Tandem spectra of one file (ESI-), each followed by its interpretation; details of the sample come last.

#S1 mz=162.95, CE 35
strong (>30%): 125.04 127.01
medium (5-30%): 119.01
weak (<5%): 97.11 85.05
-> Tentative composition C6H3Cl2O-. What was isolated is the M+2 isotope of that ion. RT 44.5 min.

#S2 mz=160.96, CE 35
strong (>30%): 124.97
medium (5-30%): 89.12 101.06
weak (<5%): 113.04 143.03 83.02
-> Tentative composition C6H3Cl2O-. This scan alone may not settle the call. RT 44.5 min.

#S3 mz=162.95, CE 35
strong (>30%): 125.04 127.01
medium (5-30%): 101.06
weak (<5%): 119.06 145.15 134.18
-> Tentative composition C6H3Cl2O-. What was isolated is the M+2 isotope of that ion. RT 44.5 min.

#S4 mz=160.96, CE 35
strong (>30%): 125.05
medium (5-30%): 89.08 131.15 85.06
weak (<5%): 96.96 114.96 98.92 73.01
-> Tentative composition C6H3Cl2O-. This scan alone may not settle the call. RT 44.5 min.

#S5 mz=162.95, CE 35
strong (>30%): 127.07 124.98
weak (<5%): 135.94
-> Tentative composition C6H3Cl2O-. What was isolated is the M+2 isotope of that ion. RT 44.5 min.

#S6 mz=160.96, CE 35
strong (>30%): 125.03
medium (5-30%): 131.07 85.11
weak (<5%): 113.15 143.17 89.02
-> Tentative composition C6H3Cl2O-. This scan alone may not settle the call. RT 44.6 min.

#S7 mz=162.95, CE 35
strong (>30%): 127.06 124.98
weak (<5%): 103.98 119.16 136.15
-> Tentative composition C6H3Cl2O-. What was isolated is the M+2 isotope of that ion. RT 44.6 min.

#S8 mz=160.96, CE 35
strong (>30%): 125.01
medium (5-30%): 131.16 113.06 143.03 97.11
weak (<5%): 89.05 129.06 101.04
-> Tentative composition C6H3Cl2O-. This scan alone may not settle the call. RT 44.6 min.

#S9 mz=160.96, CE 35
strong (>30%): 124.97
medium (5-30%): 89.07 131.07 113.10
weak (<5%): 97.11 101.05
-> Tentative composition C6H3Cl2O-. This scan alone may not settle the call. RT 44.6 min.

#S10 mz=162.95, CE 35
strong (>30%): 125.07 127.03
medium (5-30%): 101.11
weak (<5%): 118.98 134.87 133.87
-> Tentative composition C6H3Cl2O-. What was isolated is the M+2 isotope of that ion. RT 44.6 min.

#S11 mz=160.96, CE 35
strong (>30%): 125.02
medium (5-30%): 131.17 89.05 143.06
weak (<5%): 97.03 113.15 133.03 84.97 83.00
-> Composition C6H3Cl2O-; not identified further. This scan alone may not settle the call. RT 44.7 min.

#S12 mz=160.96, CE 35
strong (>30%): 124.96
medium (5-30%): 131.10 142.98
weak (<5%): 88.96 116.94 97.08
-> Composition C6H3Cl2O-; not identified further. Possibly formed in the source. RT 44.7 min.

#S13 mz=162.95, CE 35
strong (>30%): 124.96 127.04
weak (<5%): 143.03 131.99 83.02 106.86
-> Tentative composition C6H3Cl2O-. What was isolated is the M+2 isotope of that ion. RT 44.7 min.

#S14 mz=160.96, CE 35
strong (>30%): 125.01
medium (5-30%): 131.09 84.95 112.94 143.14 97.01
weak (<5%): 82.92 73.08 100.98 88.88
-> Composition C6H3Cl2O-; not identified further. This scan alone may not settle the call. RT 44.7 min.

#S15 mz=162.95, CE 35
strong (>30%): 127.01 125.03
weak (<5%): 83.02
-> Tentative composition C6H3Cl2O-. What was isolated is the M+2 isotope of that ion. RT 44.7 min.

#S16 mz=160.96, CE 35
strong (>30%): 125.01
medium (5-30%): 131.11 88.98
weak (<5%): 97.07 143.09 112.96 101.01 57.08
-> Composition C6H3Cl2O-; not identified further. This scan alone may not settle the call. RT 44.7 min.

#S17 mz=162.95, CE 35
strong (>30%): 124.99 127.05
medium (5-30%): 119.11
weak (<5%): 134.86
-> Tentative composition C6H3Cl2O-. What was isolated is the M+2 isotope of that ion. RT 44.7 min.

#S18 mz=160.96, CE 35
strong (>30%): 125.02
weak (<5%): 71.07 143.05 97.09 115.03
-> Tentative composition C6H3Cl2O-. This scan alone may not settle the call. RT 44.8 min.

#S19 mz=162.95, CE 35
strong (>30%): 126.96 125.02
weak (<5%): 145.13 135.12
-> Tentative composition C6H3Cl2O-. What was isolated is the M+2 isotope of that ion. RT 44.8 min.

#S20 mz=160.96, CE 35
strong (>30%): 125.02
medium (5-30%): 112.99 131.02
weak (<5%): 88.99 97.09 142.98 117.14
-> Tentative composition C6H3Cl2O-. This scan alone may not settle the call. RT 44.8 min.

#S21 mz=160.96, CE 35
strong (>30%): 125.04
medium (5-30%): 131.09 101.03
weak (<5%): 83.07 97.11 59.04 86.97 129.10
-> Tentative composition C6H3Cl2O-. This scan alone may not settle the call. RT 44.9 min.

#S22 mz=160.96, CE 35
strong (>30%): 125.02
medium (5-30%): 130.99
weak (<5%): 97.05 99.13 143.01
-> Tentative composition C6H3Cl2O-. This scan alone may not settle the call. RT 44.9 min.

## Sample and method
Listed for the study as a whole: Jatropha curcas, blank sample
Instrument: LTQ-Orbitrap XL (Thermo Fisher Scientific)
Sample metadata: dev stage: stage 4; isolate: KDRI2022_SE15_JC0004; organism: Jatropha curcas; tissue: fruit
Project: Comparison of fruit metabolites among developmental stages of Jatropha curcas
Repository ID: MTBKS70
